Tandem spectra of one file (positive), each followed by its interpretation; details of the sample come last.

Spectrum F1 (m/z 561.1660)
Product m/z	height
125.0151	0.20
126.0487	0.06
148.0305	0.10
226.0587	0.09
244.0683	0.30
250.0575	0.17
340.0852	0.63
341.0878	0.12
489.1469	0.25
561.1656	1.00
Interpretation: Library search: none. Tentative formulas, best first: C28H30N2NaO7S+ (100% of fragment height). Observed at 33 s.

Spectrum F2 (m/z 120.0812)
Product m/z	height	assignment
77.0353	0.09
80.0479	0.09
91.0521	0.22
92.0523	0.09
93.0686	0.08
102.0452	0.09
103.0536	1.00	C8H7+ (loss of NH3)
104.0574	0.10
118.0861	0.68
120.0813	0.16	C8H10N+ precursor
Interpretation: The ion is C8H10N+. This scan alone may not settle the call. Observed at 34 s.

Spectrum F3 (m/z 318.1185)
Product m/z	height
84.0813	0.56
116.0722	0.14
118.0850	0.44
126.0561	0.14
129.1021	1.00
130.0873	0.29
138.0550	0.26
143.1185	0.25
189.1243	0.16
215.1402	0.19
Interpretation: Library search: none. No confident formula. Losses from the precursor: C6H12O6 to 138.0550. Small ions: 143.1185 C7H15N2O+, 138.0550 C7H8NO2+, 84.0813 C5H10N+. Observed at 36 s.

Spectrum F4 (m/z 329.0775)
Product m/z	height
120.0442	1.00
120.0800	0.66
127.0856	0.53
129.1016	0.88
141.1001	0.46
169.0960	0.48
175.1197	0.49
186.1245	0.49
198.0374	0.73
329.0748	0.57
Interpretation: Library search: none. No confident formula. Small ions: 120.0800 C8H10N+. Observed at 43 s.

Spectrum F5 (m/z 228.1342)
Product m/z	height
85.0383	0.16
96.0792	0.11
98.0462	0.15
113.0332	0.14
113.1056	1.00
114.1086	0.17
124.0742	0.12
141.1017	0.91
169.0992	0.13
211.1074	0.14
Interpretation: Ion formula probably C10H18N3O3+. Observed at 44 s.

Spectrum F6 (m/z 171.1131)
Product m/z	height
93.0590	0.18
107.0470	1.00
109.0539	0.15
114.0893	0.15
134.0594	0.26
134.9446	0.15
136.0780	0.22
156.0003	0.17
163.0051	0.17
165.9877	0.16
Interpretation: Ion formula probably C8H15N2O2+. Much of the strong signal is not assigned to this ion. Observed at 65 s.

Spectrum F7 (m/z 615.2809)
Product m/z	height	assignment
129.1012	0.25	C6H13N2O+
150.0590	0.10	C5H12NO2S+
222.1228	0.13	C11H16N3O2+
240.1362	0.16
247.1114	1.00
248.1115	0.25
351.1664	0.11
358.2007	0.11
369.1788	0.13
615.2778	0.17	C26H43N6O9S+ precursor
Interpretation: C26H43N6O9S+; most likely C26H42N6O9S as [M+H]+. No structure assigned. Observed at 90 s.
Chance of each structure for C26H42N6O9S [M+H]+: 0.21 CSCCC(NC(=O)C1CCCN1C(=O)C(CCC(=O)O)NC(=O)C(CCCCN)NC(=O)C1CCC(=O)N1)C(=O)O (in silico); 0.79 none of these

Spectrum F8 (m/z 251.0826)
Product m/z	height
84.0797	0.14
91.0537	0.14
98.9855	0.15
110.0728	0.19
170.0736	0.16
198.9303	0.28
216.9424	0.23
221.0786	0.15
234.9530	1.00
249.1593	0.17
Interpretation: Ion formula probably C10H16N2NaO2S+. Another ion of the same compound would help confirm this. Much of the strong signal is not assigned to this ion. Observed at 118 s.

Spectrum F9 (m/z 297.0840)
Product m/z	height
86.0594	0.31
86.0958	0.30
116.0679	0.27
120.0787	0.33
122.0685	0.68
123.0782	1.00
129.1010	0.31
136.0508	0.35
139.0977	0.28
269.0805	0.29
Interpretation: [M+H]+ of C12H16N4OS2, probably Cc1ncc(Cn2c(C)c(CCO)sc2=S)c(N)n1. Observed at 122 s.

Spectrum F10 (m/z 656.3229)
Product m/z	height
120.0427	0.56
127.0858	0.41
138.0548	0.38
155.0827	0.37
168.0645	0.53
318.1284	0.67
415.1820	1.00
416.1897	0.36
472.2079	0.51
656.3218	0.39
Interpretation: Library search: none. No confident formula. Observed at 132 s.

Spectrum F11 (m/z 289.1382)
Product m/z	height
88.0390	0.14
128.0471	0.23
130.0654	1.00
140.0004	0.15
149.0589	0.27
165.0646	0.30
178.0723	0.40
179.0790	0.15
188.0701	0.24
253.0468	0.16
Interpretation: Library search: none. No confident formula. Small ions: 130.0654 C9H8N+, 88.0390 C3H6NO2+. Observed at 135 s.

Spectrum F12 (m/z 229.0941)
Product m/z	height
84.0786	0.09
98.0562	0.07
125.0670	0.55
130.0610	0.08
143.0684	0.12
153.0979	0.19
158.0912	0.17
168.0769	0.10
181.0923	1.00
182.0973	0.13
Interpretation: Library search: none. Tentative formulas, best first: C8H13N4O4+ (65% of fragment height). Observed at 143 s.

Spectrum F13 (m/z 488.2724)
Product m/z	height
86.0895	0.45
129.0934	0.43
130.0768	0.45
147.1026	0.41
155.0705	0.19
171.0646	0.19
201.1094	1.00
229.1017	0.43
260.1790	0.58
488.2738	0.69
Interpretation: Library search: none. No confident formula. Small ions: 155.0705 C8H11O3+. Observed at 146 s.

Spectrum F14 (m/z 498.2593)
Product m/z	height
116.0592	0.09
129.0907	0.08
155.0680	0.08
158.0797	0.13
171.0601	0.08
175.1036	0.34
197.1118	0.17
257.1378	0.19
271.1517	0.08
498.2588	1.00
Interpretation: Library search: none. No confident formula. Observed at 154 s.

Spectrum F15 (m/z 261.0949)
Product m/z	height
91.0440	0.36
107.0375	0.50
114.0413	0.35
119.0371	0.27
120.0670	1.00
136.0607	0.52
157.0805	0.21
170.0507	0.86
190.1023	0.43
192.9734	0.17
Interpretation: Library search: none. No confident formula. Observed at 161 s.

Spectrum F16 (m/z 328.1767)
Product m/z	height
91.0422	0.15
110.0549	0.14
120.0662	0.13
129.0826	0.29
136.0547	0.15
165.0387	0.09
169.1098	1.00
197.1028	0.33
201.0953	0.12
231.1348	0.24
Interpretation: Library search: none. Tentative formulas, best first: C16H26NO6+ (42% of fragment height). Small ions: 120.0662 C4H10NO3+. Observed at 162 s.

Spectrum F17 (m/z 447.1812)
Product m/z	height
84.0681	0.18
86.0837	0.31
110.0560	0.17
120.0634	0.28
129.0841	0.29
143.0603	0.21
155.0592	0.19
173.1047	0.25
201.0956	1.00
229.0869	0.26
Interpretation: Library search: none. No confident formula. Small ions: 143.0603 C9H7N2+. Observed at 162 s.

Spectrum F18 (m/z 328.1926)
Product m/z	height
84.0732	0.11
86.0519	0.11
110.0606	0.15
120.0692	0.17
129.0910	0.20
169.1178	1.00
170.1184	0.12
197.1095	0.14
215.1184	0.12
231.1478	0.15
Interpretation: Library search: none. No confident formula. Small ions: 110.0606 C6H8NO+. Observed at 163 s.

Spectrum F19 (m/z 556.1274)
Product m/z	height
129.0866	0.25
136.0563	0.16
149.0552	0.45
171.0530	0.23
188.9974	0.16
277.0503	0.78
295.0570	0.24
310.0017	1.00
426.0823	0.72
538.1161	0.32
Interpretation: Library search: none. No confident formula. Losses from the precursor: H2O to 538.1161. Observed at 170 s.

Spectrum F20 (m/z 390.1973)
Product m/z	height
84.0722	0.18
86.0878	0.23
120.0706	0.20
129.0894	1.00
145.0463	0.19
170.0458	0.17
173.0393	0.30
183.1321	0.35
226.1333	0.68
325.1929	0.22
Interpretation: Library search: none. No confident formula. Observed at 173 s.

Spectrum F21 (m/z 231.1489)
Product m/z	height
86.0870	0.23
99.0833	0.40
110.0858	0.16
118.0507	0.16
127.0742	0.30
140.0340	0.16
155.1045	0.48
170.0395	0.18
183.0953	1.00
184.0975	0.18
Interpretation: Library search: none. No confident formula. Observed at 174 s.

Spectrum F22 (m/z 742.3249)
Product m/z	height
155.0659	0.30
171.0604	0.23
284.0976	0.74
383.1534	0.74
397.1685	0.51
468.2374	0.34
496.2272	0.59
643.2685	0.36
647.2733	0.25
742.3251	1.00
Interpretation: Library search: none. No confident formula. Observed at 180 s.

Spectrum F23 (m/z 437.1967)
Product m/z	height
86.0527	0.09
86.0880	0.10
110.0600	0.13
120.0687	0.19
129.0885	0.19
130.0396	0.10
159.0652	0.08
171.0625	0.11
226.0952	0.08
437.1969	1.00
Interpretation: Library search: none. No confident formula. Small ions: 130.0396 C7H4N3+. Observed at 181 s.

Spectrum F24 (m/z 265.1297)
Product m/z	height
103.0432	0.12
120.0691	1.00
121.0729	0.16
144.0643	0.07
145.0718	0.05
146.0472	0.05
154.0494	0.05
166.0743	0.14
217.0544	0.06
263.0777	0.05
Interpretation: Ion formula probably C12H17N4O3+. Observed at 187 s.

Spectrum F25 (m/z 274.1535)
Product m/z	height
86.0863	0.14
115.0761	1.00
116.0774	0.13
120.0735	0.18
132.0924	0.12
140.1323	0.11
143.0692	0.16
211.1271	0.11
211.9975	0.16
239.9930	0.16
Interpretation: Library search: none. No confident formula. Small ions: 115.0761 C6H11O2+. Observed at 190 s.

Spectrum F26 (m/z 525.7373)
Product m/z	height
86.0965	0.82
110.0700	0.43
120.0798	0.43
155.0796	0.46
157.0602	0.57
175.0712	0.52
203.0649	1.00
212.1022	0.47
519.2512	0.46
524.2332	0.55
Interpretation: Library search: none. No confident formula. Small ions: 157.0602 C6H9N2O3+, 120.0798 C8H10N+, 86.0965 C5H12N+. Observed at 196 s.

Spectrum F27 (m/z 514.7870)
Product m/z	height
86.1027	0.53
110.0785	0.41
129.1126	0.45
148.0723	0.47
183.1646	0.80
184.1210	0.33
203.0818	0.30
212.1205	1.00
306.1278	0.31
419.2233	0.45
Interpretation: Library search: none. No confident formula. Small ions: 129.1126 C5H13N4+. Observed at 197 s.

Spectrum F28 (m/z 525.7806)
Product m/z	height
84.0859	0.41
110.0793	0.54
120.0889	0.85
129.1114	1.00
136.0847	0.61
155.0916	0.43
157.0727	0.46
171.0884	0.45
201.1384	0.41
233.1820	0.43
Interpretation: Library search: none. No confident formula. Observed at 197 s.

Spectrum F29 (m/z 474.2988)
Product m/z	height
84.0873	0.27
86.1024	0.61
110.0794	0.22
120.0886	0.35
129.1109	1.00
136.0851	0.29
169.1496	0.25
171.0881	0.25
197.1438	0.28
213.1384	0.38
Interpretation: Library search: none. No confident formula. Observed at 199 s.

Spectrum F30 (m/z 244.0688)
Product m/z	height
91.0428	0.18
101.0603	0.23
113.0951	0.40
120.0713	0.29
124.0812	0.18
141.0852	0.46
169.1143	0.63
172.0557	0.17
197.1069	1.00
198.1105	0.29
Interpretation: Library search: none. No confident formula. Small ions: 101.0603 C5H9O2+. Observed at 208 s.

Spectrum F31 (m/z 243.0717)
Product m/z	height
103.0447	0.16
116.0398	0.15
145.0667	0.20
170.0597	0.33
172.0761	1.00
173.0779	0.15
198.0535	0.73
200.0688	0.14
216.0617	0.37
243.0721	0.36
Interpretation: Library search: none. No confident formula. Losses from the precursor: HCN to 216.0617. Observed at 213 s.

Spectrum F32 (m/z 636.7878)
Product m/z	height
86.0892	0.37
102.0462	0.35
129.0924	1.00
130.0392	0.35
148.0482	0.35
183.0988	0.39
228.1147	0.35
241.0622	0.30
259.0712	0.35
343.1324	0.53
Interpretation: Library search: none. No confident formula. Small ions: 130.0392 C7H4N3+. Observed at 218 s.

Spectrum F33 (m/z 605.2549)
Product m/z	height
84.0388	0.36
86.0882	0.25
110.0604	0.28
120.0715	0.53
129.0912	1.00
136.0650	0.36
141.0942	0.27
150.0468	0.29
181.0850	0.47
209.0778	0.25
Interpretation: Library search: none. No confident formula. Small ions: 129.0912 C7H13O2+, 110.0604 C6H8NO+. Observed at 226 s.

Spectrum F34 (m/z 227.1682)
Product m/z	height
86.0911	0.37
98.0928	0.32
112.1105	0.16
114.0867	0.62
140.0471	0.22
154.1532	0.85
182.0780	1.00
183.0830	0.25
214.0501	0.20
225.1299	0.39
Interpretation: Possibly a dimer of the ion at 114.0867. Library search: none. No confident formula. Observed at 229 s.

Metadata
The study covers: Staphylococcus aureus, Staphylococcus haemolyticus, Acinetobacter pittii, Pantoea conspicua
Acquired on: maXis
Method: C18 reversed phase, positive mode, maXis Impact
Material: bacterial isolate extract
Extract: 50% methanol
Data set: Metabolome vs Metagenome Project
Repository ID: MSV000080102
